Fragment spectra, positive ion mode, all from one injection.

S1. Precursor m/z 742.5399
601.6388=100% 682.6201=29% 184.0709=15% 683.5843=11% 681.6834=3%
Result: Best ion formula, uncertain: C41H77NO8P+. Some main peaks are unassigned, so the spectrum may be mixed. It comes off at 20.0 min.

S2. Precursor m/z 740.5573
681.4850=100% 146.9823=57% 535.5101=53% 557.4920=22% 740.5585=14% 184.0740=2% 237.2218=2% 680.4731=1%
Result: A weak lead: PC O-32:1, C40H80NO7P, [M+Na]+. (p = 0.55). It comes off at 20.0 min.
Peaks:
740.5585 C40H80NNaO7P+ precursor
681.4850 C37H71NaO7P+
557.4920 C35H66NaO3+
535.5101 C35H67O3+
146.9823 C2H5NaO4P+

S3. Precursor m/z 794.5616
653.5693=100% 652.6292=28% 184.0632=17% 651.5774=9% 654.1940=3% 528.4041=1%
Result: A weak lead: PE 40:6, C45H78NO8P, [M+H]+. The selected precursor is its M+2 isotope peak. (p = 0.55). It comes off at 20.8 min.

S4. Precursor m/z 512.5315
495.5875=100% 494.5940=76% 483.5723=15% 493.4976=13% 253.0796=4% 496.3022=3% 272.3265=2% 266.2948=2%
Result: Reads as inorganic or metal-containing ion. (p = 0.65). It comes off at 19.9 min.

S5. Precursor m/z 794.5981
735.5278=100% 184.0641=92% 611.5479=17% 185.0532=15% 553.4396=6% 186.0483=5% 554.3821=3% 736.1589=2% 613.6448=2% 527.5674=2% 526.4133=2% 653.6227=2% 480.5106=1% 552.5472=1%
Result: Best ion formula, uncertain: C46H83NO7P+. The selected precursor is its M+2 isotope peak. It comes off at 20.0 min.

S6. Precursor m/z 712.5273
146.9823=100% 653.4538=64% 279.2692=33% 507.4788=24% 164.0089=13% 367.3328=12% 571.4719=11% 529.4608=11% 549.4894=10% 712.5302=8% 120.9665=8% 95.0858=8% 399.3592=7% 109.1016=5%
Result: Likely the lipid PC O-30:1 (C38H76NO7P, [M+Na]+). (p = 0.87). It comes off at 19.5 min.
Peaks:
712.5302 C38H76NNaO7P+ precursor
653.4538 C35H67NaO7P+
549.4894 C35H65O4+
529.4608 C33H62NaO3+
507.4788 C33H63O3+
279.2692 C19H35O+
164.0089 C2H8NNaO4P+
146.9823 C2H5NaO4P+
109.1016 C8H13+
95.0858 C7H11+

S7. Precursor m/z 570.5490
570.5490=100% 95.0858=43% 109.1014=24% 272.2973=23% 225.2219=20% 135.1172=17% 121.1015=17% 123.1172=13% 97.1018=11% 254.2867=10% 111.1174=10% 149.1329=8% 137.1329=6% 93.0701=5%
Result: Fragments with one fitting formula: 149.1329 C11H17+, 137.1329 C10H17+, 135.1172 C10H15+, 123.1172 C9H15+, 121.1015 C9H13+, 111.1174 C8H15+, 109.1014 C8H13+, 97.1018 C7H13+, 95.0858 C7H11+, 93.0701 C7H9+. Formula: undetermined. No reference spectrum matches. It comes off at 20.0 min.

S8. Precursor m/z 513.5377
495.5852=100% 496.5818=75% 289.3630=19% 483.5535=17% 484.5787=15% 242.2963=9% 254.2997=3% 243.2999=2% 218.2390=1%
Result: Reads as inorganic or metal-containing ion. (p = 0.80). It comes off at 20.0 min.

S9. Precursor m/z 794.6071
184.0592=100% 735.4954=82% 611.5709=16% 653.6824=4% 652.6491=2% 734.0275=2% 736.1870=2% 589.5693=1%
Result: Best ion formula, uncertain: C46H85NO7P+. It comes off at 20.2 min.

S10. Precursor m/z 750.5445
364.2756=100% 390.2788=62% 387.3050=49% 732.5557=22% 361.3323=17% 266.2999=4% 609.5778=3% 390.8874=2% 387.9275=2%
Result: Best ion formula, uncertain: C43H77NO7P+. A better scan would help confirm this. (p = 0.86). It comes off at 20.4 min.
Peaks:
387.3050 C29H39+
361.3323 C21H45O4+

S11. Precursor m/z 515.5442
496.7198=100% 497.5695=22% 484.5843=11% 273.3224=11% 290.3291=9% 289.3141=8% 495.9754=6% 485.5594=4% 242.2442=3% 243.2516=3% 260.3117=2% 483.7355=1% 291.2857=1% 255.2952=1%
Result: Reads as inorganic or metal-containing ion. A better scan would help confirm this. (p = 0.78). It comes off at 19.9 min.

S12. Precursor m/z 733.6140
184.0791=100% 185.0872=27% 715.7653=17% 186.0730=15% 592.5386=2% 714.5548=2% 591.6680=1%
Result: Best ion formula, uncertain: C41H84N2O6P+. The selected precursor is its M+2 isotope peak. It comes off at 20.6 min.

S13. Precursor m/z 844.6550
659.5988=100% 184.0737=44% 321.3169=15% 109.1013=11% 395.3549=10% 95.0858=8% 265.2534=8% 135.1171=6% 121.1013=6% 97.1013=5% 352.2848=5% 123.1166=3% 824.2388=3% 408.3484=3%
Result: Fragments with one fitting formula: 135.1171 C10H15+, 121.1013 C9H13+, 109.1013 C8H13+, 97.1013 C7H13+, 95.0858 C7H11+. Formula: undetermined. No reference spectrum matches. It comes off at 20.9 min.

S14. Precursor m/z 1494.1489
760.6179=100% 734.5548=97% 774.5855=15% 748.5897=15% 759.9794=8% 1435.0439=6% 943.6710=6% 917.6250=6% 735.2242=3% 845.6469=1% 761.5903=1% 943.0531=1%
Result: Best ion formula, uncertain: C80H164N2NaO16P2+. This ion alone may not settle the call. Some main peaks are unassigned, so the spectrum may be mixed. It comes off at 20.5 min.

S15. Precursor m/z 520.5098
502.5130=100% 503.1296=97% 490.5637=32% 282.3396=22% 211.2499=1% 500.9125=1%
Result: Best ion formula, uncertain: C34H66NO2+. Some main peaks are unassigned, so the spectrum may be mixed. It comes off at 20.9 min.

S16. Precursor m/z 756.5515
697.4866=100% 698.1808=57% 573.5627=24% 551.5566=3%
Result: Best ion formula, uncertain: C40H80NNaO8P+. Some main peaks are unassigned, so the spectrum may be mixed. It comes off at 20.4 min.

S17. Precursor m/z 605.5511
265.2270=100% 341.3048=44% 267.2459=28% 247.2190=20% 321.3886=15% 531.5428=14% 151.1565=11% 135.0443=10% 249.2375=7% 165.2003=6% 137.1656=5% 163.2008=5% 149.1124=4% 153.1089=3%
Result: Best ion formula, uncertain: C39H73O4+. Some main peaks are unassigned, so the spectrum may be mixed. It comes off at 19.3 min.

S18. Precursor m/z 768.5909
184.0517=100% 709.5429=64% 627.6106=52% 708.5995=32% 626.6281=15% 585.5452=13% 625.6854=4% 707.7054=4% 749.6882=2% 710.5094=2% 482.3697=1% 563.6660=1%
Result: A weak lead: PC 36:2, C44H84NO8P, [M+H-H2O]+. (p = 0.69). It comes off at 20.1 min.
Peaks:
709.5429 C41H76NO6P+•
627.6106 C43H79O2+
184.0517 C12H8O2+•

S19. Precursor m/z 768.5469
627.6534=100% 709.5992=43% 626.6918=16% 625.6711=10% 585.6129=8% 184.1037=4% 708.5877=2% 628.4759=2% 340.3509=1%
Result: The ion is C43H77NO8P+. The selected precursor is its M+2 isotope peak. It comes off at 19.5 min.

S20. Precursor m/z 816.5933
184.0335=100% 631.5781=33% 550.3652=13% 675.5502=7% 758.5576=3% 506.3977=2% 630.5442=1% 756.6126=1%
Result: Best ion formula, uncertain: C48H83NO7P+. A better scan would help confirm this. Some main peaks are unassigned, so the spectrum may be mixed. It comes off at 19.5 min.

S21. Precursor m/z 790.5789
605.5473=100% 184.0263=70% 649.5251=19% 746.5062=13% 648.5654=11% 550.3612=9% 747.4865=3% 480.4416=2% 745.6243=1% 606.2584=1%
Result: Best ion formula, uncertain: C46H81NO7P+. A better scan would help confirm this. It comes off at 19.4 min.

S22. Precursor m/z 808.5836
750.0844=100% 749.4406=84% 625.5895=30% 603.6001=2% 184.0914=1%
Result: Best ion formula, uncertain: C44H84NNaO8P+. A better scan would help confirm this. Some main peaks are unassigned, so the spectrum may be mixed. It comes off at 20.9 min.

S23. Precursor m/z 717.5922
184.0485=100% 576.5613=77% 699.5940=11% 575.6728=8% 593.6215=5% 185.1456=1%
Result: The ion is C40H82N2O6P+. A better scan would help confirm this. It comes off at 19.5 min.

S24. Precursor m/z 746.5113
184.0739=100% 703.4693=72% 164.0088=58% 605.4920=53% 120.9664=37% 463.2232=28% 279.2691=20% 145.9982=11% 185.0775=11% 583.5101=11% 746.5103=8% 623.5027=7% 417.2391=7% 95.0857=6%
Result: Best ion formula, uncertain: C41H74NNaO7P+. A better scan would help confirm this. (p = 0.71). It comes off at 20.3 min.
Peaks:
746.5103 C41H74NNaO7P+ precursor
703.4693 C39H69NaO7P+
605.4920 C39H66NaO3+
583.5101 C39H67O3+
463.2232 C23H37NaO6P+
417.2391 C19H39NaO6P+
279.2691 C19H35O+
164.0088 C2H8NNaO4P+
145.9982 C2H6NNaO3P+
95.0857 C7H11+

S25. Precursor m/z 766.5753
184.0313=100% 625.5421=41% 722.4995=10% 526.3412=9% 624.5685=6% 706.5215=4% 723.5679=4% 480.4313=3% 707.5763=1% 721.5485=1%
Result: Best ion formula, uncertain: C44H81NO7P+. A better scan would help confirm this. (p = 0.82). It comes off at 19.8 min.
Peaks:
706.5215 C41H73NO6P+

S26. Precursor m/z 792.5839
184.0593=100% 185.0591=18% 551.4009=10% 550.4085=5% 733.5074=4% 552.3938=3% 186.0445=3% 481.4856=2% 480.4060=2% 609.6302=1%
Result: Best ion formula, uncertain: C46H81NO7P+. The selected precursor is its M+2 isotope peak. It comes off at 19.3 min.

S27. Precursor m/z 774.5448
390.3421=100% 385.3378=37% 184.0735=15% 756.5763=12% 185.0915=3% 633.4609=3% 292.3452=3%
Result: Best ion formula, uncertain: C45H77NO7P+. It comes off at 20.0 min.
Peaks:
184.0735 C5H15NO4P+

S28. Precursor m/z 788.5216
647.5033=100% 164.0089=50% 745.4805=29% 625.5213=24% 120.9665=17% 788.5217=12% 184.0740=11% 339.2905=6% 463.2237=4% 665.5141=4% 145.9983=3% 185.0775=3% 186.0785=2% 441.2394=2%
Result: Best ion formula, uncertain: C43H76NNaO8P+. (p = 0.84). It comes off at 19.5 min.
Peaks:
788.5217 C43H76NNaO8P+ precursor
745.4805 C41H71NaO8P+
625.5213 C41H69O4+
339.2905 C21H39O3+
164.0089 C2H8NNaO4P+

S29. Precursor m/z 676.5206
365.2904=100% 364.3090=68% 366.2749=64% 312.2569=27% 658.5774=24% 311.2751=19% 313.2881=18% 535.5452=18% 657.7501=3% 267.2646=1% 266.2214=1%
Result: Best ion formula, uncertain: C37H73NO7P+. The selected precursor is its M+2 isotope peak. It comes off at 20.2 min.

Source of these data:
Source: Homo sapiens
Instrument: LTQ Orbitrap Velos
Study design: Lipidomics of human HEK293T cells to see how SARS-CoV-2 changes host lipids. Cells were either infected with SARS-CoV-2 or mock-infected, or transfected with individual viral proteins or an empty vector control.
Strain: HEK293T
Time: 48 h
Material: cells
Dataset: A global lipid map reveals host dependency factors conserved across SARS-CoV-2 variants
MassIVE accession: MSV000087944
